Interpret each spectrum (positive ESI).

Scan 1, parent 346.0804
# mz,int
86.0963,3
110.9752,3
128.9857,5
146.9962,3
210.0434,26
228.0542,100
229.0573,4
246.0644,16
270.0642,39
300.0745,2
No confident match or formula. RT = 0.6 min

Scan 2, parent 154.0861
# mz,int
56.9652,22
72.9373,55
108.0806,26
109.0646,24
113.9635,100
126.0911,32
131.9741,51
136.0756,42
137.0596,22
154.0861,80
The ion is C8H12NO2+. This scan alone may not settle the call. Some main peaks are unassigned, so the spectrum may be mixed. RT = 0.6 min

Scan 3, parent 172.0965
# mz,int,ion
86.0964,16,C5H12N+ (loss of C3H2O3)
98.9752,52,
100.0755,93,C5H10NO+ (loss of C3H4O2)
112.0755,20,C6H10NO+ (loss of C2H4O2)
116.9857,54,
126.0912,61,C7H12NO+ (loss of CH2O2)
134.9963,36,
146.9963,21,
154.0861,100,C8H12NO2+ (loss of H2O)
172.0966,38,C8H14NO3+ precursor
C8H14NO3+; most likely C8H13NO3 as [M+H]+. No structure assigned. (p = 0.78). RT = 0.6 min.
Possible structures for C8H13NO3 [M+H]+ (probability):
- CC1(O)C(=O)N2CCCC2C1O 8%
- Crotanecine, OCC1=CCN2CC(O)C(O)C12 6%
- something else 86%

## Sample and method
Source: Homo sapiens
Acquired on: Q Exactive
Study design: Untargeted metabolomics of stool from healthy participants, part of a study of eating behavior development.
This injection: method: C18 RP-UHPLC, Q Exactive, positive mode; clinical group: healthy; material: stool; extract: ethanol-water (9:1)
Dataset: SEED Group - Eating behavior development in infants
